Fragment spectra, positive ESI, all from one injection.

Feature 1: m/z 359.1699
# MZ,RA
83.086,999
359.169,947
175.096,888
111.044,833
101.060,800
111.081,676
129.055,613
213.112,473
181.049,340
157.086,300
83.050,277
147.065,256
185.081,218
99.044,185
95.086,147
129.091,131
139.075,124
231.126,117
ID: Best ion formula, uncertain: C17H27O8+. A better scan would help confirm this. Retention time: 3.1 min.
Assigned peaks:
- m/z 83.050 C5H7O+
- m/z 83.086 C6H11+
- m/z 95.086 C7H11+
- m/z 99.044 C5H7O2+
- m/z 101.060 C5H9O2+
- m/z 111.044 C6H7O2+
- m/z 111.081 C7H11O+
- m/z 129.055 C6H9O3+
- m/z 129.091 C7H13O2+
- m/z 139.075 C8H11O2+
- m/z 147.065 C6H11O4+
- m/z 157.086 C8H13O3+
- m/z 175.096 C8H15O4+ (C9H12O4 lost)
- m/z 181.049 C9H9O4+ (C8H18O4 lost)
- m/z 185.081 C9H13O4+ (C8H14O4 lost)
- m/z 213.112 C11H17O4+ (C6H10O4 lost)
- m/z 359.169 C17H27O8+ precursor

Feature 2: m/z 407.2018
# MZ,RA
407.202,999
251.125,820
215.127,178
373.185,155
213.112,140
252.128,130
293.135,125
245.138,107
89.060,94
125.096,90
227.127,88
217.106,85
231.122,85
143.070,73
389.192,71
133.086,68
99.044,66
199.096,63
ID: Ion C20H32NaO7+, likely [M+Na]+ of C20H32O7; structure open. Retention time: 3.3 min.
Assigned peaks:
- m/z 89.060 C4H9O2+
- m/z 99.044 C5H7O2+
- m/z 125.096 C8H13O+
- m/z 143.070 C7H11O3+
- m/z 199.096 C10H15O4+
- m/z 213.112 C11H17O4+ (C9H15NaO3 lost)
- m/z 215.127 C11H19O4+ (C9H13NaO3 lost)
- m/z 217.106 C10H17O5+ (C10H15NaO2 lost)
- m/z 227.127 C12H19O4+ (C8H13NaO3 lost)
- m/z 231.122 C11H19O5+ (C9H13NaO2 lost)
- m/z 251.125 C12H20NaO4+ (C8H12O3 lost)
- m/z 293.135 C14H22NaO5+ (C6H10O2 lost)
- m/z 389.192 C20H30NaO6+ (H2O lost)
- m/z 407.202 C20H32NaO7+ precursor

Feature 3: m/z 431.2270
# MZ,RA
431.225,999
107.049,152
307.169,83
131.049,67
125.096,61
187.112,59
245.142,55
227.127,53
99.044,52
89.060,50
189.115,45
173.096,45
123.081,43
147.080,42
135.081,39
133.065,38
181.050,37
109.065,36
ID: Fragments with one fitting formula: 109.065 C7H9O+, 107.049 C7H7O+, 99.044 C5H7O2+, 89.060 C4H9O2+. Commonly read as 89.060 (polyethylene glycol unit), though other structures fit. Retention time: 3.3 min.

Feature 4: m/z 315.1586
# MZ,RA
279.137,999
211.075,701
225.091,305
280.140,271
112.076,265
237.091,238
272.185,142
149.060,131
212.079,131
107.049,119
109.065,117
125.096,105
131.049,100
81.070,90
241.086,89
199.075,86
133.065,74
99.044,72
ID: Composition C19H23O4+; not identified further. A better scan would help confirm this. Retention time: 3.1 min.
Assigned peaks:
- m/z 81.070 C6H9+
- m/z 99.044 C5H7O2+
- m/z 107.049 C7H7O+
- m/z 109.065 C7H9O+
- m/z 125.096 C8H13O+ (C11H10O3 lost)
- m/z 131.049 C9H7O+ (C10H16O3 lost)
- m/z 133.065 C9H9O+ (C10H14O3 lost)
- m/z 149.060 C9H9O2+ (C10H14O2 lost)
- m/z 199.075 C13H11O2+ (C6H12O2 lost)
- m/z 211.075 C14H11O2+ (C5H12O2 lost)
- m/z 225.091 C15H13O2+ (C4H10O2 lost)
- m/z 237.091 C16H13O2+ (C3H10O2 lost)
- m/z 241.086 C15H13O3+ (C4H10O lost)
- m/z 279.137 C19H19O2+ (2 H2O lost)

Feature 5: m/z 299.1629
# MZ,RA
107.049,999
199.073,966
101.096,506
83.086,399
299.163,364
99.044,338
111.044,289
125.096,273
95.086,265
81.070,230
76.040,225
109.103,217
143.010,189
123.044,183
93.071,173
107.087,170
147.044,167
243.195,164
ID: Tentatively Bis(2-butoxyethyl) hydrogen phosphate, CCCCOCCOP(=O)(O)OCCOCCCC (C12H27O6P, [M+H]+). Retention time: 3.3 min.
Assigned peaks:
- m/z 81.070 C6H9+
- m/z 83.086 C6H11+
- m/z 95.086 C7H11+
- m/z 99.044 C5H7O2+
- m/z 101.096 C6H13O+ (C6H15O5P lost)
- m/z 107.049 C7H7O+ (C5H21O5P lost)
- m/z 111.044 C6H7O2+ (C6H21O4P lost)
- m/z 123.044 C7H7O2+ (C5H21O4P lost)
- m/z 125.096 C8H13O+ (C4H15O5P lost)
- m/z 143.010 C2H8O5P+ (C10H20O lost)
- m/z 199.073 C6H16O5P+ (C6H12O lost)
- m/z 299.163 C12H28O6P+ precursor
Possible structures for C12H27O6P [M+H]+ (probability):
- Bis(2-butoxyethyl) hydrogen phosphate, CCCCOCCOP(=O)(O)OCCOCCCC 0.57
- none of these 0.43

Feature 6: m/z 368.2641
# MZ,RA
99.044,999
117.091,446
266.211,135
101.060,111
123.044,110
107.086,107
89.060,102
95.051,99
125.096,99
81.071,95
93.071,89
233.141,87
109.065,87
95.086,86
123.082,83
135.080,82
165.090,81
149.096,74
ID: Best ion formula, uncertain: C17H38NO7+. The call may need more than this one scan. Retention time: 3.2 min.
Assigned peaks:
- m/z 89.060 C4H9O2+
- m/z 95.086 C7H11+
- m/z 99.044 C5H7O2+
- m/z 101.060 C5H9O2+
- m/z 107.086 C8H11+
- m/z 109.065 C7H9O+
- m/z 117.091 C6H13O2+
- m/z 123.044 C7H7O2+
- m/z 125.096 C8H13O+
- m/z 135.080 C9H11O+
- m/z 149.096 C10H13O+
- m/z 165.090 C10H13O2+
- m/z 266.211 C16H28NO2+ (CH10O5 lost)
Possible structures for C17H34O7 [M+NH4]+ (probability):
- CCCCOCCOCCOCCOCCOCCC(=O)OCC 0.17
- CCCCCCOCCOCCOCCOCCOCC(=O)OC 0.11
- none of these 0.72

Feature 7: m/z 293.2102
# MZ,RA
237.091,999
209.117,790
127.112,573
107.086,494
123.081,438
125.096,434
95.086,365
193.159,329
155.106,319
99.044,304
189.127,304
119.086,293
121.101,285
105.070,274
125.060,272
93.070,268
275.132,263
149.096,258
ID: Composition C18H29O3+; not identified further. Retention time: 3.3 min.
Assigned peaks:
- m/z 93.070 C7H9+
- m/z 95.086 C7H11+ (C11H18O3 lost)
- m/z 99.044 C5H7O2+ (C13H22O lost)
- m/z 105.070 C8H9+ (C10H20O3 lost)
- m/z 107.086 C8H11+ (C10H18O3 lost)
- m/z 119.086 C9H11+ (C9H18O3 lost)
- m/z 121.101 C9H13+ (C9H16O3 lost)
- m/z 123.081 C8H11O+ (C10H18O2 lost)
- m/z 125.060 C7H9O2+ (C11H20O lost)
- m/z 125.096 C8H13O+ (C10H16O2 lost)
- m/z 127.112 C8H15O+ (C10H14O2 lost)
- m/z 149.096 C10H13O+ (C8H16O2 lost)
- m/z 155.106 C9H15O2+ (C9H14O lost)
- m/z 189.127 C13H17O+ (C5H12O2 lost)
- m/z 193.159 C13H21O+ (C5H8O2 lost)
- m/z 209.117 C12H17O3+ (C6H12 lost)

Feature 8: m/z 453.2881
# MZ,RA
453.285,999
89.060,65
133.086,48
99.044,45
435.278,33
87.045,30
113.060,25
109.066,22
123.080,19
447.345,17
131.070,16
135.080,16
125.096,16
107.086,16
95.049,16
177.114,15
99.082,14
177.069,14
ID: Precursor loses H2O to 435.278. Fragments with one fitting formula: 125.096 C8H13O+, 107.086 C8H11+, 99.044 C5H7O2+, 95.049 C6H7O+, 89.060 C4H9O2+, 87.045 C4H7O2+. Commonly read as 89.060 (polyethylene glycol unit), though other structures fit. Retention time: 3.1 min.

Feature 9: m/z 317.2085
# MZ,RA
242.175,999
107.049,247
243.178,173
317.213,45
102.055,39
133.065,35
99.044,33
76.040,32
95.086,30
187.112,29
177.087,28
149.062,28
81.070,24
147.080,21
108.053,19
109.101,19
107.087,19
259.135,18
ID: Best ion formula, uncertain: C18H30NaO3+. The call may need more than this one scan. Some main peaks are unassigned, so the spectrum may be mixed. Retention time: 3.2 min.

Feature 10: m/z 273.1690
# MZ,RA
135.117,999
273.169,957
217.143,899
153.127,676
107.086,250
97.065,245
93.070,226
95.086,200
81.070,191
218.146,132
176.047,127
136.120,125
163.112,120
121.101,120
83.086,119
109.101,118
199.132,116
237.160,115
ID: Ion C14H25O5+, likely [M+H]+ of C14H24O5; structure open. A better scan would help confirm this. Retention time: 3.4 min.
Assigned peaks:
- m/z 81.070 C6H9+ (C8H16O5 lost)
- m/z 83.086 C6H11+ (C8H14O5 lost)
- m/z 93.070 C7H9+ (C7H16O5 lost)
- m/z 95.086 C7H11+ (C7H14O5 lost)
- m/z 97.065 C6H9O+ (C8H16O4 lost)
- m/z 107.086 C8H11+ (C6H14O5 lost)
- m/z 109.101 C8H13+ (C6H12O5 lost)
- m/z 121.101 C9H13+ (C5H12O5 lost)
- m/z 135.117 C10H15+ (C4H10O5 lost)
- m/z 153.127 C10H17O+ (C4H8O4 lost)
- m/z 163.112 C11H15O+ (C3H10O4 lost)
- m/z 199.132 C11H19O3+ (C3H6O2 lost)
- m/z 217.143 C11H21O4+ (C3H4O lost)
- m/z 273.169 C14H25O5+ precursor

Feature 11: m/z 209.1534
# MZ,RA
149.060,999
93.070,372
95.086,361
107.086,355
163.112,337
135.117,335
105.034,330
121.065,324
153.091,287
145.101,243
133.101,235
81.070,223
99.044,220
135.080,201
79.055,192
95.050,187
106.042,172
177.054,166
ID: Ion C13H21O2+, likely [M+H]+ of C13H20O2; structure open. Retention time: 3.4 min.
Assigned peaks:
- m/z 79.055 C6H7+ (C7H14O2 lost)
- m/z 81.070 C6H9+ (C7H12O2 lost)
- m/z 93.070 C7H9+ (C6H12O2 lost)
- m/z 95.050 C6H7O+ (C7H14O lost)
- m/z 95.086 C7H11+ (C6H10O2 lost)
- m/z 99.044 C5H7O2+ (C8H14 lost)
- m/z 105.034 C7H5O+ (C6H16O lost)
- m/z 106.042 C7H6O+•
- m/z 107.086 C8H11+ (C5H10O2 lost)
- m/z 121.065 C8H9O+ (C5H12O lost)
- m/z 135.080 C9H11O+ (C4H10O lost)
- m/z 135.117 C10H15+ (C3H6O2 lost)
- m/z 145.101 C11H13+ (C2H8O2 lost)
- m/z 153.091 C9H13O2+ (C4H8 lost)
- m/z 163.112 C11H15O+ (C2H6O lost)
Possible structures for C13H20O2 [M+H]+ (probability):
- CC(=O)C=CC12OC1(C)CCCC2(C)C 0.12
- CC1=CC(=O)CC(C)(C)C1C=CC(C)O 0.06
- none of these 0.82

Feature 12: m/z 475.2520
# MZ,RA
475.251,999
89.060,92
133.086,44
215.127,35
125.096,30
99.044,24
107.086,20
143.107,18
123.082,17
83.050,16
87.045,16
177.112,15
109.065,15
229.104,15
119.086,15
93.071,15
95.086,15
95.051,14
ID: Fragments with one fitting formula: 143.107 C8H15O2+, 119.086 C9H11+, 107.086 C8H11+, 99.044 C5H7O2+, 95.086 C7H11+, 89.060 C4H9O2+, 87.045 C4H7O2+, 83.050 C5H7O+. Commonly read as 89.060 (polyethylene glycol unit), though other structures fit. Retention time: 3.4 min.

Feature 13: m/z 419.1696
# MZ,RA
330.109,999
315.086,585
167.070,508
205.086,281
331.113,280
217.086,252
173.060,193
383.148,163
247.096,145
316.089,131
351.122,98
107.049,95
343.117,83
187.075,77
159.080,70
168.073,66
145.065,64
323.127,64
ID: Likely syringaresinol, COc1cc(C2OCC3C(c4cc(OC)c(O)c(OC)c4)OCC23)cc(OC)c1O or a close isomer (C22H26O8, [M+H]+). Retention time: 3.3 min.
Assigned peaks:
- m/z 107.049 C7H7O+
- m/z 145.065 C10H9O+
- m/z 159.080 C11H11O+
- m/z 167.070 C9H11O3+
- m/z 173.060 C11H9O2+
- m/z 187.075 C12H11O2+
- m/z 205.086 C12H13O3+
- m/z 217.086 C13H13O3+
- m/z 247.096 C14H15O4+ (C8H12O4 lost)
- m/z 315.086 C17H15O6+ (C5H12O2 lost)
- m/z 323.127 C20H19O4+ (C2H8O4 lost)
- m/z 330.109 C18H18O6+•
- m/z 343.117 C19H19O6+ (C3H8O2 lost)
- m/z 351.122 C21H19O5+ (CH8O3 lost)
- m/z 383.148 C22H23O6+ (2 H2O lost)
Possible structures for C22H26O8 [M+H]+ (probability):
- syringaresinol, COc1cc(C2OCC3C(c4cc(OC)c(O)c(OC)c4)OCC23)cc(OC)c1O 0.33
- none of these 0.67

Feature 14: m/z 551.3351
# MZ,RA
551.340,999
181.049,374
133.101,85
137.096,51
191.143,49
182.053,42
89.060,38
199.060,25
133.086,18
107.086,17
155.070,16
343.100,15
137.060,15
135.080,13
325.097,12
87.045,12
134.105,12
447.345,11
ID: Fragments with one fitting formula: 89.060 C4H9O2+. Retention time: 3.3 min.

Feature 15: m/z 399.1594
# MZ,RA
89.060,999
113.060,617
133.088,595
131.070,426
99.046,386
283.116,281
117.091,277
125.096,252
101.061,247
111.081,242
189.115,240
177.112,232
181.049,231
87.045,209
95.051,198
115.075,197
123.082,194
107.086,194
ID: Fragments with one fitting formula: 117.091 C6H13O2+, 113.060 C6H9O2+, 107.086 C8H11+, 89.060 C4H9O2+, 87.045 C4H7O2+. Commonly read as 89.060 (polyethylene glycol unit), though other structures fit. Retention time: 3.1 min.

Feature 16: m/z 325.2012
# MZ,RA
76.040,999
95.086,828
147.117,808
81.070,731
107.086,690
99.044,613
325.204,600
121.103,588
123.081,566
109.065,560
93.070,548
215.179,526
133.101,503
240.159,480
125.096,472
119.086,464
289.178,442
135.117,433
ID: Fragments with one fitting formula: 147.117 C11H15+, 135.117 C10H15+, 119.086 C9H11+, 109.065 C7H9O+, 107.086 C8H11+, 99.044 C5H7O2+, 95.086 C7H11+, 93.070 C7H9+, 81.070 C6H9+, 76.040 C2H6NO2+. Retention time: 3.4 min.

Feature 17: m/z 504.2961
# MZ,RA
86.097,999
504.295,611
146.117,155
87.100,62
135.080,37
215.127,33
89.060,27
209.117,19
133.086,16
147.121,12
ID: Tentative formulas, best first: C28H42NO7+ (86% of fragment height). Fragments with one fitting formula: 86.097 C5H12N+. Commonly read as 86.097 (leucine or isoleucine immonium), though other structures fit. Retention time: 3.4 min.

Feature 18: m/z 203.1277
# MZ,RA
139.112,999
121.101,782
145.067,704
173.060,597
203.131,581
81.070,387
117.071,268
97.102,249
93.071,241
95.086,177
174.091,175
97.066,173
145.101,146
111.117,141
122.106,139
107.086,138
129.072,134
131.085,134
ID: Precursor loses CH2O2 + H2O to 139.112. Fragments with one fitting formula: 111.117 C8H15+, 97.102 C7H13+, 95.086 C7H11+, 81.070 C6H9+. Retention time: 3.3 min.

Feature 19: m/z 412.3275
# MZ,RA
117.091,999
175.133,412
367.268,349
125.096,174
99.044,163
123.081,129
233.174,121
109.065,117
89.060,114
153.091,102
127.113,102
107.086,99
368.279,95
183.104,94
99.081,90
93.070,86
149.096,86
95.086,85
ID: Best ion formula, uncertain: C20H46NO7+. Retention time: 3.2 min.
Assigned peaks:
- m/z 89.060 C4H9O2+
- m/z 93.070 C7H9+
- m/z 95.086 C7H11+
- m/z 99.044 C5H7O2+
- m/z 99.081 C6H11O+
- m/z 107.086 C8H11+
- m/z 109.065 C7H9O+
- m/z 117.091 C6H13O2+
- m/z 123.081 C8H11O+
- m/z 125.096 C8H13O+
- m/z 149.096 C10H13O+
- m/z 153.091 C9H13O2+
- m/z 175.133 C9H19O3+
- m/z 367.268 C18H39O7+ (C2H7N lost)
Possible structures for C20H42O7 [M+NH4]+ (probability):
- CCOCC(C)OCC(C)OCC(C)OCC(C)OCC(C)OCC(C)O 0.21
- CCOC(C)COC(C)COC(C)COC(C)COC(C)COC(C)CO 0.09
- none of these 0.70

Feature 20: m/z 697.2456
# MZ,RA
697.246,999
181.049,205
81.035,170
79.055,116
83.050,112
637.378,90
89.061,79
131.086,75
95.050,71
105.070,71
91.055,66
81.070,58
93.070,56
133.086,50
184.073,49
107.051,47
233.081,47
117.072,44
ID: Best ion formula, uncertain: C34H42NaO14+. This ion alone may not settle the call. Retention time: 3.2 min.

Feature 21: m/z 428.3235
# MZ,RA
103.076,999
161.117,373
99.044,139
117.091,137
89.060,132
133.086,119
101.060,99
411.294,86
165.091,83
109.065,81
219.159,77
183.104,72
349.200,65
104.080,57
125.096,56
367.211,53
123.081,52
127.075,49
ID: Best ion formula, uncertain: C20H46NO8+. Retention time: 3.3 min.
Assigned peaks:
- m/z 89.060 C4H9O2+
- m/z 99.044 C5H7O2+
- m/z 101.060 C5H9O2+
- m/z 103.076 C5H11O2+
- m/z 109.065 C7H9O+
- m/z 117.091 C6H13O2+
- m/z 123.081 C8H11O+
- m/z 125.096 C8H13O+
- m/z 127.075 C7H11O2+
- m/z 161.117 C8H17O3+
- m/z 165.091 C10H13O2+
- m/z 219.159 C11H23O4+
- m/z 411.294 C20H43O8+ (NH3 lost)

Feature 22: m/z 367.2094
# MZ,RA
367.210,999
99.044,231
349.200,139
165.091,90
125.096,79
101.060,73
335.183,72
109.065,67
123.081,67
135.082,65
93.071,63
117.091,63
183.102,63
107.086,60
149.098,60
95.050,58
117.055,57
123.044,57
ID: Ion C20H31O6+, likely [M+H]+ of C20H30O6; structure open. A better scan would help confirm this. Retention time: 3.1 min.
Assigned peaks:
- m/z 95.050 C6H7O+
- m/z 99.044 C5H7O2+
- m/z 101.060 C5H9O2+
- m/z 107.086 C8H11+
- m/z 109.065 C7H9O+
- m/z 117.055 C5H9O3+
- m/z 117.091 C6H13O2+
- m/z 123.044 C7H7O2+
- m/z 123.081 C8H11O+
- m/z 125.096 C8H13O+
- m/z 165.091 C10H13O2+
- m/z 183.102 C10H15O3+ (C10H16O3 lost)
- m/z 349.200 C20H29O5+ (H2O lost)
- m/z 367.210 C20H31O6+ precursor

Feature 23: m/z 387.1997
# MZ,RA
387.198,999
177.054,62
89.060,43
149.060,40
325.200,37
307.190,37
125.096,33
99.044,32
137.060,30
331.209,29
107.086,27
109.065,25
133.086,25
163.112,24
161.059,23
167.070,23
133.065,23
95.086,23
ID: Tentative formulas, best first: C19H31O8+ (95% of fragment height). Fragments with one fitting formula: 109.065 C7H9O+, 107.086 C8H11+, 99.044 C5H7O2+, 95.086 C7H11+, 89.060 C4H9O2+. Commonly read as 89.060 (polyethylene glycol unit), though other structures fit. Retention time: 3.1 min.

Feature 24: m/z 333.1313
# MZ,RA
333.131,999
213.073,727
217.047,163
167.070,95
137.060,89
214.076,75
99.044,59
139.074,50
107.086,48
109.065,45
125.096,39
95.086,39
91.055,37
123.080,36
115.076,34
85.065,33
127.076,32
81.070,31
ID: Best ion formula, uncertain: C16H22NaO6+. Retention time: 3.2 min.
Assigned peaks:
- m/z 81.070 C6H9+
- m/z 85.065 C5H9O+
- m/z 91.055 C7H7+
- m/z 95.086 C7H11+
- m/z 99.044 C5H7O2+
- m/z 107.086 C8H11+
- m/z 109.065 C7H9O+
- m/z 115.076 C6H11O2+
- m/z 123.080 C8H11O+
- m/z 125.096 C8H13O+
- m/z 127.076 C7H11O2+
- m/z 137.060 C8H9O2+ (C8H13NaO4 lost)
- m/z 139.074 C6H12NaO2+ (C10H10O4 lost)
- m/z 167.070 C9H11O3+ (C7H11NaO3 lost)
- m/z 213.073 C8H14NaO5+ (C8H8O lost)
- m/z 217.047 C10H10NaO4+ (C6H12O2 lost)
- m/z 333.131 C16H22NaO6+ precursor

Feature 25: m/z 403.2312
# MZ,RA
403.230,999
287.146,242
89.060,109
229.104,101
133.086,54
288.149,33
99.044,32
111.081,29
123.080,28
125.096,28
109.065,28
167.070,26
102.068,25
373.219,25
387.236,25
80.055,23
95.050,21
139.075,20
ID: Fragments with one fitting formula: 99.044 C5H7O2+, 95.050 C6H7O+, 89.060 C4H9O2+. Commonly read as 89.060 (polyethylene glycol unit), though other structures fit. Retention time: 3.1 min.

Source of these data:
Source given for the study: environmental samples
Instrument: Q Exactive
Setting: roommates apartment
Extract: 50% ethanol swab
Material: surface swab
Project: MS Human Habitat Group 4
Keywords: Room, floor, furniture, environment
Repository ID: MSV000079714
